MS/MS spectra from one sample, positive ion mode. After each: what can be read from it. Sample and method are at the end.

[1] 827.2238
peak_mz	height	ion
147.0439	999	C9H7O2+
148.0473	104
165.0544	23
291.0859	92	C15H15O6+
292.0882	21
309.0973	221	C15H17O7+
310.1003	49
471.1491	83	C21H27O12+
472.1523	22
473.1059	29
Annotation: Likely formula C36H42O22 ([M+H]+, ion C36H43O22+). It comes off at 205 s.

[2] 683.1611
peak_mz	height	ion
119.0497	42	C8H7O+
147.0444	999	C9H7O2+
148.0476	110
153.0181	128	C7H5O4+
163.0411	71
289.0718	104	C15H13O6+
290.0746	26
622.0257	41
Annotation: Likely formula C33H30O16 ([M+H]+, ion C33H31O16+). It comes off at 294 s.
Chance of each structure for C33H30O16 [M+H]+: 10% O=C(O)CC(=O)OCC1OC(Oc2cc(O)c3c(c2)OC(c2ccc(O)c(O)c2)CC3=O)C(OC(=O)C=Cc2ccc(O)cc2)C(O)C1O (in silico); 3% O=C(O)CC(=O)OCC1OC(Oc2cc(O)c3c(c2)OC(c2ccc(O)c(O)c2)CC3=O)C(O)C(O)C1OC(=O)C=Cc1ccc(O)cc1 (in silico); 87% not listed

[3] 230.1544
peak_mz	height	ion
67.0556	112
91.0550	215	C7H7+ loss of C8H13NO
95.0503	323	C6H7O+ loss of C9H13N
96.0460	262
110.0610	173	C6H8NO+ loss of C9H12
111.0684	114
115.0549	278	C9H7+ loss of C6H13NO
116.0619	233	C9H8+•
128.0625	999	C10H8+•
129.0698	266	C10H9+ loss of C5H11NO
152.1079	940	C9H14NO+ loss of C6H6
155.0604	343
166.1234	109	C10H16NO+ loss of C5H4
167.1309	277
Annotation: Likely the lipid FA 11:6 amide of isobutylamine (C15H19NO, [M+H]+). It comes off at 356 s.

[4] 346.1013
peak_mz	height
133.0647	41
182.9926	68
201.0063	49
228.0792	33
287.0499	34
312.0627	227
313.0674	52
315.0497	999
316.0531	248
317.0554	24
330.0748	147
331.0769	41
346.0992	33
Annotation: [M+H]+ of C18H16O7; best candidate, uncertain: Nevadensin, COc1ccc(-c2cc(=O)c3c(O)c(OC)c(O)c(OC)c3o2)cc1. What was isolated is the M+1 isotope of that ion. It comes off at 352 s.

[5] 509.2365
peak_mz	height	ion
203.0547	29
245.0635	120	C8H14NaO7+
246.0671	20
287.0361	35
289.0529	999	C9H14NaO9+
290.0581	125
291.0582	25
506.3409	33
509.2367	143	C24H38NaO10+ (precursor)
Annotation: Likely formula C24H38O10 ([M+Na]+, ion C24H38NaO10+). A better scan would help confirm this. It comes off at 327 s.

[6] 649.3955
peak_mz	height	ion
187.1470	250
189.1636	430	C14H21+
201.1644	418	C15H21+
203.1793	205	C15H23+
205.1589	999	C14H21O+
207.1725	295
219.1752	301	C15H23O+
337.1043	712
395.3311	366	C28H43O+
407.3317	845	C29H43O+
408.3330	214
425.3434	465	C29H45O2+
453.3369	620	C30H45O3+ loss of C6H12O7
471.3471	222	C30H47O4+ loss of C6H10O6
Annotation: Likely formula C36H56O10 ([M+H]+, ion C36H57O10+). Class: Prenol lipids. It comes off at 297 s.

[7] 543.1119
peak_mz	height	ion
153.0186	381	C7H5O4+
175.0024	85
271.0432	114	C9H12NaO8+
273.0755	634	C15H13O5+
295.0579	999	C15H12NaO5+
296.0614	197
301.0553	121	C12H13O9+
347.0439	234
365.0556	281
379.0631	141	C15H16NaO10+ loss of C9H8O3
389.0538	100
457.1129	123	C21H22NaO10+ loss of C3H2O3
499.1201	113
543.1125	916	C24H24NaO13+ (precursor)
Annotation: Tentatively O=C(O)CC(=O)OCC1OC(Oc2cc(O)c3c(c2)OC(c2ccc(O)cc2)CC3=O)C(O)C(O)C1O or a related isomer (C24H24O13, [M+Na]+). It comes off at 257 s.
Chance of each structure for C24H24O13 [M+Na]+: 54% O=C(O)CC(=O)OCC1OC(Oc2cc(O)c3c(c2)OC(c2ccc(O)cc2)CC3=O)C(O)C(O)C1O; 46% not listed

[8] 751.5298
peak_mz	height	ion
148.9976	999	C2H7NaO4P+
311.2593	94	C19H35O3+
335.2585	76	C21H35O3+
469.2709	132
577.5201	90
601.5219	95	C39H69O4+ loss of C2H8NaO4P
603.5371	173	C39H71O4+ loss of C2H6NaO4P
604.5383	86
623.5066	132
625.5185	471
626.5200	181
748.4959	177
749.5082	248
751.5257	556	C41H77NaO8P+ (precursor)
Annotation: Likely formula C41H77O8P ([M+Na]+, ion C41H77NaO8P+). Class: Glycerophospholipids. It comes off at 626 s.
Chance of each structure for C41H77O8P [M+Na]+: 30% CCCCCCCCC=CCCCCCCCC(=O)OCC(COP(=O)(O)OCC)OC(=O)CCCCCCCC=CCCCCCCCC; 7% CCCCCCCCC=CCCCCCCCC(=O)OCC(COP(=O)(OC)OC)OC(=O)CCCCCCCC=CCCCCCCCC; 63% not listed

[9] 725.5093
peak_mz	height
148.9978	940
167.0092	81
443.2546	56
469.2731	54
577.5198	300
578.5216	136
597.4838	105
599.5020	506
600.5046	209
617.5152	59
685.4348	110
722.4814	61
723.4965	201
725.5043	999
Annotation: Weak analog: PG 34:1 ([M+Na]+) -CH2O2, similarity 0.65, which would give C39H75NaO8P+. It comes off at 775 s.

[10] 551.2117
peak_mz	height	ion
119.0494	30
145.0307	32
147.0442	347	C9H7O2+
148.0488	27
155.0361	34
163.0394	999	C9H7O3+
164.0423	112
177.0535	31
181.0517	42
291.0737	40
307.0763	72
309.0986	27
325.0924	91	C15H17O8+
425.1208	31
Annotation: Ion formula probably C27H35O12+. It comes off at 253 s.
Chance of each structure for C27H34O12 [M+H]+: 44% O=C(O)CC1CCC(=O)C1CC=CCCOC1OC(COC(=O)C=Cc2ccc(O)c(O)c2)C(O)C(O)C1O; 56% not listed

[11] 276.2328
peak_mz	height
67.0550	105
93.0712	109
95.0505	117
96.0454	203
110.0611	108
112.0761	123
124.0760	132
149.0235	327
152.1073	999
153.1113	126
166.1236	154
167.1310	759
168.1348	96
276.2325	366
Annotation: Low-mass fragments fit 166.1236 C10H16NO+, 152.1073 C9H14NO+, 124.0760 C7H10NO+, 112.0761 C6H10NO+, 67.0550 C5H7+. It comes off at 448 s.

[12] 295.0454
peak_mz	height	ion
107.0490	213	C7H7O+ loss of C6H4O7
117.0335	131	C8H5O+ loss of C5H6O7
131.0465	30
133.0657	290	C9H9O+ loss of C4H2O7
135.0444	339	C8H7O2+ loss of C5H4O6
145.0280	226	C9H5O2+ loss of C4H6O6
146.0288	40
163.0391	999	C9H7O3+ loss of C4H4O5
164.0419	114
165.0427	30
198.0091	31
255.0195	36
273.0259	35
Annotation: Composition C13H11O8+; not identified further. Class: Cinnamic acids and derivatives. It comes off at 228 s.
Chance of each structure: 30% caftaric acid, O=C(C=Cc1ccc(O)c(O)c1)OC(C(=O)O)C(O)C(=O)O as [M+H-H2O]+; 8% O=C(O)C=C(OC(=O)C=Cc1ccc(O)c(O)c1)C(=O)O as [M+H]+ (in silico); 62% not listed

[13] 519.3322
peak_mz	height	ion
175.1468	365
187.1487	800	C14H19+
199.1478	374	C15H19+
201.1645	488	C15H21+
203.1416	385
205.1588	344	C14H21O+
213.1632	357
249.1488	435	C15H21O3+
259.1696	384	C17H23O2+
391.2993	999	C28H39O+ loss of C2H8O6
409.3120	530	C28H41O2+ loss of C2H6O5
419.2951	485	C29H39O2+ loss of CH8O5
437.3046	920	C29H41O3+ loss of CH6O4
455.3157	489	C29H43O4+ loss of CH2O2 + H2O
Annotation: Tentatively CC1(C)CCC2(C(=O)O)CCC3(C)C(=CCC4C5(C)CC(O)C(O)C(C)(C(=O)O)C5CCC43C)C2C1O or a related isomer (C30H46O7, [M+H]+). Class: Prenol lipids. It comes off at 285 s.
Chance of each structure for C30H46O7 [M+H]+: 11% CC1(C)CCC2(C(=O)O)CCC3(C)C(=CCC4C5(C)CC(O)C(O)C(C)(C(=O)O)C5CCC43C)C2C1O; 4% Corosin, CC1CCC2(C(=O)O)CCC3(C)C(=CCC4C5(C)CC(O)C(O)C(C)(C(=O)O)C5CCC43C)C2C1(C)O; 85% not listed

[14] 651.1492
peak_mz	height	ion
145.0336	50
163.0388	376	C9H7O3+
237.0159	67
255.0179	75
337.0688	683	C17H14NaO6+
337.1052	999	C18H18NaO5+
338.0703	130
338.1063	250
339.1101	63
381.0294	54
389.0508	78	C18H13O10+
Annotation: Ion formula probably C34H28NaO12+. A better scan would help confirm this. It comes off at 302 s.

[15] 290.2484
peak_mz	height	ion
84.0818	168	C5H10N+
86.0971	73	C5H12N+
112.0759	971	C6H10NO+ loss of C13H22
138.0921	430	C8H12NO+ loss of C11H20
139.0985	49
150.0913	62	C9H12NO+ loss of C10H20
151.1025	80
152.1097	43
164.1076	533	C10H14NO+ loss of C9H18
178.1221	132
179.1314	652	C11H17NO+•
180.1363	93
205.1606	55
290.2488	999	C19H32NO+ (precursor)
Annotation: Tentatively the lipid FA 14:3 amide of piperidine (C19H31NO, [M+H]+). It comes off at 491 s.

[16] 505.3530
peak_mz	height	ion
131.0854	208	C10H11+
133.1019	281	C10H13+
145.0284	220	C9H5O2+
147.1178	849	C11H15+
173.1330	555	C13H17+
175.1476	290
177.0548	999	C10H9O3+
187.1477	459	C14H19+
191.1443	352	C13H19O+
201.1644	711	C15H21+
203.1434	269	C14H19O+
221.1533	429	C14H21O2+
423.3277	318	C29H43O2+ loss of CH6O4
441.3326	208
Annotation: Tentatively Myrianthic acid, CC1CCC2(C(=O)O)CCC3(C)C(=CCC4C5(C)CC(O)C(O)C(C)(CO)C5CCC43C)C2C1(C)O or a related isomer (C30H48O6, [M+H]+). It comes off at 268 s.
Chance of each structure for C30H48O6 [M+H]+: 16% Myrianthic acid, CC1CCC2(C(=O)O)CCC3(C)C(=CCC4C5(C)CC(O)C(O)C(C)(CO)C5CCC43C)C2C1(C)O; 13% Arjungenin, CC1(C)CCC2(C(=O)O)CCC3(C)C(=CCC4C5(C)CC(O)C(O)C(C)(CO)C5CCC43C)C2C1O; 71% not listed

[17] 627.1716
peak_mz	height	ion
145.0286	151	C9H5O2+
153.0192	137	C7H5O4+
163.0404	26
171.0295	24
177.0548	999	C10H9O3+
178.0580	111
289.0706	215	C15H13O6+
290.0742	26
321.0983	73	C16H17O7+
339.1086	41	C16H19O8+
624.0349	72
Annotation: Tentatively COc1cc(C=CC(=O)OCC2OC(Oc3cc(O)c4c(c3)OC(c3ccc(O)c(O)c3)CC4=O)C(O)C(O)C2O)ccc1O or a related isomer (C31H30O14, [M+H]+). Class: Flavonoids. It comes off at 286 s.
Chance of each structure for C31H30O14 [M+H]+: 18% COc1cc(C=CC(=O)OCC2OC(Oc3cc(O)c4c(c3)OC(c3ccc(O)c(O)c3)CC4=O)C(O)C(O)C2O)ccc1O; 82% not listed

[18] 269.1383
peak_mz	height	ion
97.0635	86
111.0466	47
121.0661	57	C8H9O+ loss of C6H12O4
123.0447	135	C7H7O2+ loss of C7H14O3
124.0537	36
139.0402	999	C7H7O3+ loss of C7H14O2
140.0418	65
149.0599	123	C9H9O2+ loss of C5H12O3
151.0760	62	C9H11O2+ loss of C5H10O3
167.0703	896	C9H11O3+ loss of C5H10O2
168.0751	67
177.0872	46
195.1030	42	C11H15O3+ loss of C3H6O2
197.0119	42
Annotation: Likely formula C14H20O5 ([M+H]+, ion C14H21O5+). A better scan would help confirm this. It comes off at 313 s.
Chance of each structure for C14H20O5 [M+H]+: 48% 3-(3,4,5-trimethoxyphenyl)propyl acetate, COc1cc(CCCOC(C)=O)cc(OC)c1OC; 3% CCC(OC(C)=O)c1cc(OC)c(OC)c(OC)c1; 49% not listed

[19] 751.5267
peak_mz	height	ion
148.9974	999	C2H7NaO4P+
469.2647	115
577.5131	78
601.5225	105	C39H69O4+ loss of C2H8NaO4P
603.5322	272	C37H72NaO4+ loss of C4H5O4P
604.5388	74
605.5420	90
623.5044	129
624.5074	76
625.5190	493
626.5250	247	C39H71NaO4+•
748.4957	150
749.5136	256
751.5248	730	C41H77NaO8P+ (precursor)
Annotation: Likely formula C41H77O8P ([M+Na]+, ion C41H77NaO8P+). Class: Glycerophospholipids. It comes off at 655 s.
Chance of each structure for C41H77O8P [M+Na]+: 30% CCCCCCCCC=CCCCCCCCC(=O)OCC(COP(=O)(O)OCC)OC(=O)CCCCCCCC=CCCCCCCCC; 7% CCCCCCCCC=CCCCCCCCC(=O)OCC(COP(=O)(OC)OC)OC(=O)CCCCCCCC=CCCCCCCCC; 63% not listed

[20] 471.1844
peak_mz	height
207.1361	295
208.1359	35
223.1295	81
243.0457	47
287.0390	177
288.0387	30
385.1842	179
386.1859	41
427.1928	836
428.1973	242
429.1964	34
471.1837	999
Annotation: Ion formula probably C20H32NaO11+. Another ion of the same compound would help confirm this. It comes off at 242 s.

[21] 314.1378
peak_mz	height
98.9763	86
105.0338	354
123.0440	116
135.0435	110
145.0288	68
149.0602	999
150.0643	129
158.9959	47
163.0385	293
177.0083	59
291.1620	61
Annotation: Unknown. It comes off at 311 s.

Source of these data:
Source given for the study: food metagenome
MS platform: maXis
Extract: ethanol
Method: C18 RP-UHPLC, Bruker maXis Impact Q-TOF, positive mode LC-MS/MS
Material: food and beverage
Title: Global Foodomics dataset 3500
MassIVE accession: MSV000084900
